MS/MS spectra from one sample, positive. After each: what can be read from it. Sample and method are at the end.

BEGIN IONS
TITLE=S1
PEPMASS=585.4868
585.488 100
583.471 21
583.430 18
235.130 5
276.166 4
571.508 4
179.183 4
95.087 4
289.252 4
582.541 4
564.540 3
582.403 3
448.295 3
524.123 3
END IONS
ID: Tentative composition C38H65O4+. Elutes at 12.9 min.

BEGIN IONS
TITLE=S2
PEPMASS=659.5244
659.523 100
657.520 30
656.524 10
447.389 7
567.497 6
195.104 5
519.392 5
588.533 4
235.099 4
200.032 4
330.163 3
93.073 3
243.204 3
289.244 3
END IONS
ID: Tentative composition C39H72NaO6+. Another ion of the same compound would help confirm this. Elutes at 13.0 min.

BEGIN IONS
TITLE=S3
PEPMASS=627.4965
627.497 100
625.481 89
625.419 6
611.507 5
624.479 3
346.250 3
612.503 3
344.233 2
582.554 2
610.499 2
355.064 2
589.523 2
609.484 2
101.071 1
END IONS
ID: Tentative composition C40H67O5+. This scan alone may not settle the call. Elutes at 13.0 min.

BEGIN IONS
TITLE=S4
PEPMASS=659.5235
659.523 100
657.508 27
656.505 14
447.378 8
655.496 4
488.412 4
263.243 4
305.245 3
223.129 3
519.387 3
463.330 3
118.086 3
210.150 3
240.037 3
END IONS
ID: Tentative composition C39H72NaO6+. Another ion of the same compound would help confirm this. Elutes at 13.0 min.

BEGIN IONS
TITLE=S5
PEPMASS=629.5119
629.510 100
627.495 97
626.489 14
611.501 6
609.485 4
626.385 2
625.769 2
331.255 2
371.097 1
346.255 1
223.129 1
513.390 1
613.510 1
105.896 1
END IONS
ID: Tentative composition C38H70NaO5+. Elutes at 13.1 min.

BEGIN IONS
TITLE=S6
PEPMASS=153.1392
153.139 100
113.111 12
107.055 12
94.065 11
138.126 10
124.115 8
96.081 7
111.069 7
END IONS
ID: Tentative composition C9H17N2+. This scan alone may not settle the call. Elutes at 13.1 min.

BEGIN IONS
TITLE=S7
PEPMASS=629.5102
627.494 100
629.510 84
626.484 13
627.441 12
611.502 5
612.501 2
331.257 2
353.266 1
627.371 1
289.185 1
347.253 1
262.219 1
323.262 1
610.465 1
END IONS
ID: Tentative composition C38H70NaO5+. Elutes at 13.1 min.

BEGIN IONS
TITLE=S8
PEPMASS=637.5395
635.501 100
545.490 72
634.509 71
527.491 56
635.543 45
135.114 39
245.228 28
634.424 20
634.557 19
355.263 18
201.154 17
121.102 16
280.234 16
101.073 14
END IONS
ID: Tentative composition C39H73O6+. Much of the strong signal is not assigned to this ion. Elutes at 13.1 min.

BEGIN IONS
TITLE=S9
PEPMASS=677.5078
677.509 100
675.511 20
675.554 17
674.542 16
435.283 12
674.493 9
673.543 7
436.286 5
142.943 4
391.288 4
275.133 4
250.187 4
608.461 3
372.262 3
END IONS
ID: Tentative composition C37H70N2NaO7+. Another ion of the same compound would help confirm this. Elutes at 13.1 min.

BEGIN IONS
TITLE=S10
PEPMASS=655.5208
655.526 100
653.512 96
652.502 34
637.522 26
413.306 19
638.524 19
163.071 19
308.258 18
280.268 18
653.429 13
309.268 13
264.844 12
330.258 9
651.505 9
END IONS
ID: The ion is C37H71N2O7+. This scan alone may not settle the call. Elutes at 13.1 min.

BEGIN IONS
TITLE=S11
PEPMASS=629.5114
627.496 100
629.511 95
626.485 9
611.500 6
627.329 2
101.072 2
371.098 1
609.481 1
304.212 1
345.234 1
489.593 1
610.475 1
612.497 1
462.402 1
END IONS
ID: Tentative composition C38H70NaO5+. Elutes at 13.1 min.

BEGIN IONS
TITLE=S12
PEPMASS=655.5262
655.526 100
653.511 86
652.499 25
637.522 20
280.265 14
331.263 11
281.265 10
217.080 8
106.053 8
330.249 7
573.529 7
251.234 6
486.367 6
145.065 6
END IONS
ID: The ion is C37H71N2O7+. This scan alone may not settle the call. Elutes at 13.1 min.

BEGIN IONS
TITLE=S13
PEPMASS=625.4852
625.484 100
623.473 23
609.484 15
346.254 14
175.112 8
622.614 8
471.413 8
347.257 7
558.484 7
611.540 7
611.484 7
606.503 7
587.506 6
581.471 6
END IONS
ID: Not annotated. Elutes at 13.1 min.

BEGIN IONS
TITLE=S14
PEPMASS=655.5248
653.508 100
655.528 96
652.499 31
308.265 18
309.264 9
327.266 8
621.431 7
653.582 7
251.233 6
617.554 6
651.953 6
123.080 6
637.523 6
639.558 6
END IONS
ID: The ion is C37H71N2O7+. This scan alone may not settle the call. Elutes at 13.1 min.

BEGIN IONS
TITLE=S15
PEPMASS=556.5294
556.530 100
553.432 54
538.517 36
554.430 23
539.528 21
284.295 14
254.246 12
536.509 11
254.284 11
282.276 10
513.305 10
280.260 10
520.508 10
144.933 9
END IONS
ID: Tentative composition C34H70NO4+. Elutes at 13.1 min.

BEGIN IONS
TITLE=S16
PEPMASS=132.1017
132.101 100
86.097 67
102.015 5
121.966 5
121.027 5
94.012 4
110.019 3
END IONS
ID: The ion is C6H14NO2+. This scan alone may not settle the call. Elutes at 13.1 min.

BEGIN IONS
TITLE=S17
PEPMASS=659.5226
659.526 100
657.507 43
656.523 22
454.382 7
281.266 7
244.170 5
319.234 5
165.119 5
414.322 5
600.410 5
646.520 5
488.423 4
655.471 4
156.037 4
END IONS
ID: The ion is C39H72NaO6+. Another ion of the same compound would help confirm this. Elutes at 13.2 min.

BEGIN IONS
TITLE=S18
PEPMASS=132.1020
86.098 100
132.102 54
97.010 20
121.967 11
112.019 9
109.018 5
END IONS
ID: The ion is C6H14NO2+. This scan alone may not settle the call. Elutes at 13.2 min.

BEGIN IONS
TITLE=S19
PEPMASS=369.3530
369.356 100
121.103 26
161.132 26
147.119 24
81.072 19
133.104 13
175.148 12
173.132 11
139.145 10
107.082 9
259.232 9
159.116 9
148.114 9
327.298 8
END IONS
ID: Small ions: 173.132 C13H17+, 161.132 C12H17+, 159.116 C12H15+. Elutes at 13.2 min.

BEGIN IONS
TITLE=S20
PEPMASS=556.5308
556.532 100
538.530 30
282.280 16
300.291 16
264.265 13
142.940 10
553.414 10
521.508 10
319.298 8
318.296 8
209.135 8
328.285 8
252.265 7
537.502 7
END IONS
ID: Tentative composition C34H70NO4+. Elutes at 13.2 min.

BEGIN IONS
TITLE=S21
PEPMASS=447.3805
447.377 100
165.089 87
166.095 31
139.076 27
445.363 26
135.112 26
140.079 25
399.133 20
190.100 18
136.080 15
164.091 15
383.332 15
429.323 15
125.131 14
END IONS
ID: Small ions: 135.112 C5H15N2O2+. Elutes at 13.2 min.

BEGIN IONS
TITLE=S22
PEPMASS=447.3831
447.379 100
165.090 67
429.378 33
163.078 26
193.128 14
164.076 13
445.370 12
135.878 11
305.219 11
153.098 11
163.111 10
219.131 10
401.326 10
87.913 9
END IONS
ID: Ion C29H51O3+, likely [M+H]+ of C29H50O3; structure open. Elutes at 13.3 min.

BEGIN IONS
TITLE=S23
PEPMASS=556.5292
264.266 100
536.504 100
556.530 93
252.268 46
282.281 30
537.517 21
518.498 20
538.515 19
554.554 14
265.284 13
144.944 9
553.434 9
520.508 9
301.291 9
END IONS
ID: Tentative composition C34H70NO4+. This scan alone may not settle the call. Elutes at 13.3 min.

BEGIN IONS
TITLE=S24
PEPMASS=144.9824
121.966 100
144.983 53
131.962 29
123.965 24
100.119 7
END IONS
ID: Tentative composition C5H2N2NaS+. This scan alone may not settle the call. Much of the strong signal is not assigned to this ion. Elutes at 13.3 min.

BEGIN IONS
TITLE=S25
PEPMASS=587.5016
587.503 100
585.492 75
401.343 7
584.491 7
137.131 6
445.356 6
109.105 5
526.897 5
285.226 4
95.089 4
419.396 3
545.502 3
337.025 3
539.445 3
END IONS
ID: Tentative composition C38H67O4+. Elutes at 13.3 min.

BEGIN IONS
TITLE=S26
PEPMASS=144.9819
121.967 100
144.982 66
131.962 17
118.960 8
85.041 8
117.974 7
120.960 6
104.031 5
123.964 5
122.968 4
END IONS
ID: Reads as inorganic or metal-containing ion. Elutes at 13.3 min.

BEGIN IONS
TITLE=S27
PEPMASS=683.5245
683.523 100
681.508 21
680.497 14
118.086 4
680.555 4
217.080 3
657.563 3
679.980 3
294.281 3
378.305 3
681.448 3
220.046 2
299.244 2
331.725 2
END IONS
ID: Tentative composition C43H71O6+. This scan alone may not settle the call. Elutes at 13.3 min.

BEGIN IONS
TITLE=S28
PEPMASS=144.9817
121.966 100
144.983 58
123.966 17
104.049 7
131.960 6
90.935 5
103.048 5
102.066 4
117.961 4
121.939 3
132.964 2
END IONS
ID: Reads as inorganic or metal-containing ion. Elutes at 13.3 min.

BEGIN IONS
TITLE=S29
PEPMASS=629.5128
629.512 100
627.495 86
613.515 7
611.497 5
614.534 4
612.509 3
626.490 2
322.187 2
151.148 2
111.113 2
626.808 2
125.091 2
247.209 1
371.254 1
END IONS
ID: Tentative composition C38H70NaO5+. Elutes at 13.3 min.

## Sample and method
Organism: Mus musculus
MS platform: maXis
Extract: ethanol-water (9:1)
Health: NASH driven HCC, TGFbrko
Method: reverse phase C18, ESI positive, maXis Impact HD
Treatment: high-fat diet
Antibiotics: none
Strain: FVB
Material: feces
Time: 5 months
Project: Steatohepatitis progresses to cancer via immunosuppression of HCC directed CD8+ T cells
